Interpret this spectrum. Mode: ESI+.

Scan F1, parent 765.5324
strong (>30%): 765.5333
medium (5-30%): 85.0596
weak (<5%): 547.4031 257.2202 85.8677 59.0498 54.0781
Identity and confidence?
Composition C38H78NaO13+; not identified further. Another ion of the same compound would help confirm this. Retention time: 10.8 min. CE 60.

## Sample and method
Species: Rattus norvegicus
Mass spectrometer: Thermo Q Exactive Orbitrap
This injection: material: feces; treatment: normal saline (CCl4 model control); time: 2 weeks; health: CCl4-induced liver fibrosis; concentration: 0.90%
Dataset: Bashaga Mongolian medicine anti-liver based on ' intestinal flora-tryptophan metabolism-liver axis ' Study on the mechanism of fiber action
